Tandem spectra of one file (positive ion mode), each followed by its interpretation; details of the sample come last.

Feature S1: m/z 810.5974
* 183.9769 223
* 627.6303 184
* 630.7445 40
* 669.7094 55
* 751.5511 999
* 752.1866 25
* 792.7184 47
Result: Likely the lipid PC 38:4 (C46H84NO8P, [M+H]+). Retention time: 58.7 min.

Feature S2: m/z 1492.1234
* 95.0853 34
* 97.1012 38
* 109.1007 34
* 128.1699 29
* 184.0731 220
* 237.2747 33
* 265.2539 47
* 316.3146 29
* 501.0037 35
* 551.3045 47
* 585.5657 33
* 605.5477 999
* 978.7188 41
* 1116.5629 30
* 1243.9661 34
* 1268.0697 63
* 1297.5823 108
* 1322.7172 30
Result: Best ion formula, uncertain: C82H161N2O16P2+. This ion alone may not settle the call. Some main peaks are unassigned, so the spectrum may be mixed. Retention time: 58.6 min.

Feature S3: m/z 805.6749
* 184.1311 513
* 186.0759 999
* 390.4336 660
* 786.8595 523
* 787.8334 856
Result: Best ion formula, uncertain: C45H94N2O7P+. This scan alone may not settle the call. Retention time: 58.4 min.

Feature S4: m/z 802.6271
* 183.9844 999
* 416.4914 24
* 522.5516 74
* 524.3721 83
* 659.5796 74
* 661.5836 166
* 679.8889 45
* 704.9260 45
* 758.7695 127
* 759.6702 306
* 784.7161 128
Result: Best ion formula, uncertain: C45H89NO8P+. This scan alone may not settle the call. Retention time: 58.6 min.

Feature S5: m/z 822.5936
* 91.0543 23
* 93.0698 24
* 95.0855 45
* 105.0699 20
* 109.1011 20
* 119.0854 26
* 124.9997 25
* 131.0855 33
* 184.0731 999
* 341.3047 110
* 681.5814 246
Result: Fragments: 341.3047 C21H41O3+, 184.0731 C5H15NO4P+, 95.0855 C7H11+. Best ion formula, uncertain: C47H85NO8P+. Class: Glycerophospholipids. Retention time: 58.7 min.

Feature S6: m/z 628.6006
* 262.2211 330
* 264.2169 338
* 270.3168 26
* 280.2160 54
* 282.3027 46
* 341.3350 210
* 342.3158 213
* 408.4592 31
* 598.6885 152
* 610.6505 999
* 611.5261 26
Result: The ion is C42H78NO2+. This scan alone may not settle the call. Some main peaks are unassigned, so the spectrum may be mixed. Retention time: 58.8 min.

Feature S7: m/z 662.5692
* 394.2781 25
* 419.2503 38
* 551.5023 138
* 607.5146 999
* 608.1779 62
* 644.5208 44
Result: Best ion formula, uncertain: C41H76NO5+. Retention time: 58.7 min.

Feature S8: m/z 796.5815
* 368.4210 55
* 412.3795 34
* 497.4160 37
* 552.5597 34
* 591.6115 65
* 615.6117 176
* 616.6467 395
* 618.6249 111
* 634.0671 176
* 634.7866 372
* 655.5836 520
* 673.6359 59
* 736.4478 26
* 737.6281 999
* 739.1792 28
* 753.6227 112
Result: The ion is C45H83NO8P+. This scan alone may not settle the call. Retention time: 58.9 min.

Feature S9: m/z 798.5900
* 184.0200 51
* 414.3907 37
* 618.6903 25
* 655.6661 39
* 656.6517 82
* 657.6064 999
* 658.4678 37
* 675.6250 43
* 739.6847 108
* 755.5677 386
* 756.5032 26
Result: Best ion formula, uncertain: C45H83NO8P+. What was isolated is the M+2 isotope of that ion. Retention time: 58.9 min.

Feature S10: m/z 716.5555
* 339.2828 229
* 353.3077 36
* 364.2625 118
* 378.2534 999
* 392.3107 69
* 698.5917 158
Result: Ion C40H79NO7P+, likely [M+H]+ of C40H78NO7P; structure open. Class: Glycerophospholipids. This scan alone may not settle the call. Retention time: 58.5 min.

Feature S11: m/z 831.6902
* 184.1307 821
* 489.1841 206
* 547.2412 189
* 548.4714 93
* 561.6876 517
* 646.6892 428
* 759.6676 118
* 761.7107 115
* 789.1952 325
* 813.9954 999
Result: Best ion formula, uncertain: C47H96N2O7P+. This scan alone may not settle the call. Retention time: 58.5 min.

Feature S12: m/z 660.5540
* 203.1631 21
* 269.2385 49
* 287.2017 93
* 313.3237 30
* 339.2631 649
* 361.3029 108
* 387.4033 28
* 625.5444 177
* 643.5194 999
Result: Best ion formula, uncertain: C41H74NO5+. Retention time: 58.7 min.

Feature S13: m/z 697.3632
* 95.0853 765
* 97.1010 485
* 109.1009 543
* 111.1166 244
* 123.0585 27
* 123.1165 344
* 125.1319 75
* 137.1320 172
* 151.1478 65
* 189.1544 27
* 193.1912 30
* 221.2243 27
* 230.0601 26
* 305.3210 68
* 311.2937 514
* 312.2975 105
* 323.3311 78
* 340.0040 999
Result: Fragments with one fitting formula: 151.1478 C11H19+, 137.1320 C10H17+, 125.1319 C9H17+, 123.1165 C9H15+, 111.1166 C8H15+, 109.1009 C8H13+, 97.1010 C7H13+, 95.0853 C7H11+. No formula scored well. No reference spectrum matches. Retention time: 58.8 min.

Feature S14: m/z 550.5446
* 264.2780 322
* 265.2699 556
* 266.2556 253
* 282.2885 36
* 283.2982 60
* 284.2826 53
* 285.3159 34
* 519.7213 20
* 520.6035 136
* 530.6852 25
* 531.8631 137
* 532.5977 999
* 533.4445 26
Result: The ion is C36H70NO2+. What was isolated is the M+2 isotope of that ion. Retention time: 58.4 min.

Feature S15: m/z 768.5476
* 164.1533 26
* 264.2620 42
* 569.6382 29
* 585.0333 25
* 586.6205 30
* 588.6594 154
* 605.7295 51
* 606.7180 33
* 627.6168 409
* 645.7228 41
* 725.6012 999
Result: The ion is C41H80NNaO8P+. This scan alone may not settle the call. Some main peaks are unassigned, so the spectrum may be mixed. Retention time: 58.2 min.

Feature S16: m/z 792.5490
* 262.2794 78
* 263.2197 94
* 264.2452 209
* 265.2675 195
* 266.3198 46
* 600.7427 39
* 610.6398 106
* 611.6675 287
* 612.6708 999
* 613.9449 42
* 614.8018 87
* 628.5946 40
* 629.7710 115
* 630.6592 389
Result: Best ion formula, uncertain: C45H79NO8P+. This scan alone may not settle the call. Some main peaks are unassigned, so the spectrum may be mixed. Retention time: 58.6 min.

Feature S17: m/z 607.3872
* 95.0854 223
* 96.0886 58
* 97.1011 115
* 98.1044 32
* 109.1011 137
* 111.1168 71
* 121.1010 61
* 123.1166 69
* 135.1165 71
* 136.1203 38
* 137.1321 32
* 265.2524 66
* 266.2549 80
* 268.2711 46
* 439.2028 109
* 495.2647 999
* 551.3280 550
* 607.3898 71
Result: Losses from the precursor: C4H8 to 551.3280. Assigned ions: 551.3280 C34H48O4P+, 495.2647 C30H40O4P+, 109.1011 C8H13+, 95.0854 C7H11+. Ion C38H56O4P+, likely [M+H]+ of C38H55O4P; structure open. Retention time: 58.4 min.
Possible structures for C38H55O4P [M+H]+ (probability): CC(C)(C)c1ccc(OP(=O)(Oc2ccc(C(C)(C)C)cc2C(C)(C)C)Oc2ccc(C(C)(C)C)cc2C(C)(C)C)cc1 (in silico), p=15%; (2-tert-butylphenyl) bis(2,4-ditert-butylphenyl) phosphate, CC(C)(C)c1ccc(OP(=O)(Oc2ccccc2C(C)(C)C)Oc2ccc(C(C)(C)C)cc2C(C)(C)C)c(C(C)(C)C)c1, p=6%; other, p=79%

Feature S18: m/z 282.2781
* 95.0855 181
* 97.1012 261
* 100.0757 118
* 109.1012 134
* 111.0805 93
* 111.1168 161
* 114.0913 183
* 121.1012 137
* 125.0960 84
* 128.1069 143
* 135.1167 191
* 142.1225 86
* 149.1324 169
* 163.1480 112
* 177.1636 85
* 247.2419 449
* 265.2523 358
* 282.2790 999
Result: Losses from the precursor: NH3 to 265.2523, H2O + NH3 to 247.2419. Main product ions: 265.2523 C18H33O+, 247.2419 C18H31+, 135.1167 C10H15+, 114.0913 C6H12NO+, 97.1012 C7H13+, 95.0855 C7H11+. A weak lead: FA 18:1 amide, C18H35NO, [M+H]+. Retention time: 58.9 min.

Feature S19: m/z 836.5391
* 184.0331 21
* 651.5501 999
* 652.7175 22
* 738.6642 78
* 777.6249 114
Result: Ion C46H79NO10P+, likely [M+H]+ of C46H78NO10P; structure open. Class: Glycerophospholipids. This scan alone may not settle the call. Retention time: 58.7 min.

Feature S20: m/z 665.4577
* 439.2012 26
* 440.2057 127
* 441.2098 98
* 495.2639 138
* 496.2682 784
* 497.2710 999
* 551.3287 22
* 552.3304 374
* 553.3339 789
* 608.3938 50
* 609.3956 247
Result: Losses from the precursor: C4H8 to 609.3956. Best ion formula, uncertain: C42H64O4P+. What was isolated is the M+2 isotope of that ion. Retention time: 58.3 min.

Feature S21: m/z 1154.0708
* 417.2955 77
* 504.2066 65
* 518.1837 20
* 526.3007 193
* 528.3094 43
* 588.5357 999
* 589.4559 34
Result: Best ion formula, uncertain: C72H142N2NaO6+. This ion alone may not settle the call. Some main peaks are unassigned, so the spectrum may be mixed. Retention time: 58.4 min.

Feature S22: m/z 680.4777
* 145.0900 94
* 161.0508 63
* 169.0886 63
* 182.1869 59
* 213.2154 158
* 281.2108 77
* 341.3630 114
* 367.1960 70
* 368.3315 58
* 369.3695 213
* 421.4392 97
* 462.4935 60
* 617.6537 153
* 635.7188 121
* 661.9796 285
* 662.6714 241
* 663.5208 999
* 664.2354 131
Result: Best ion formula, uncertain: C42H67NO4P+. This ion alone may not settle the call. Some main peaks are unassigned, so the spectrum may be mixed. Retention time: 58.3 min.

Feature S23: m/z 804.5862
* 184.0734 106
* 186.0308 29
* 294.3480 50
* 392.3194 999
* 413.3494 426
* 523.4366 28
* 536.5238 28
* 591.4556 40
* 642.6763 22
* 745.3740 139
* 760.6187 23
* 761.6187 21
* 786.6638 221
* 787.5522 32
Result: Best ion formula, uncertain: C47H83NO7P+. This scan alone may not settle the call. Retention time: 58.6 min.

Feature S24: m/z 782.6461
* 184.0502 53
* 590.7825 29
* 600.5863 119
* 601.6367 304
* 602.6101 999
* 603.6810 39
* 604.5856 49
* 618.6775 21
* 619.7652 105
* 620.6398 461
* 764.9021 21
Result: Best ion formula, uncertain: C46H88NO8+. This scan alone may not settle the call. Retention time: 58.2 min.

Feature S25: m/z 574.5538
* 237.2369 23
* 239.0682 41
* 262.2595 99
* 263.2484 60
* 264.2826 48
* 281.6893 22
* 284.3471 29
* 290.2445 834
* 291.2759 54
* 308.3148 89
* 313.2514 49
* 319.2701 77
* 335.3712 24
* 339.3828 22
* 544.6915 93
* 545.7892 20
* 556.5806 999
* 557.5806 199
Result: The ion is C38H72NO2+. This scan alone may not settle the call. Some main peaks are unassigned, so the spectrum may be mixed. Retention time: 58.9 min.

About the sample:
Source: Mus musculus
Instrument: LTQ Orbitrap Velos
Study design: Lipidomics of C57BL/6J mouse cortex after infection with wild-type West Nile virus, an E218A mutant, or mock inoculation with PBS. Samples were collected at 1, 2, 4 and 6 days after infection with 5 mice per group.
This injection: method: LC-MS/MS lipidomics, positive mode, C18 150 mm; time: 2 days; strain: C57BL/6J; extract: MPLEx chloroform/methanol, lipid phase; material: brain cortex; treatment: mock (PBS)
Title: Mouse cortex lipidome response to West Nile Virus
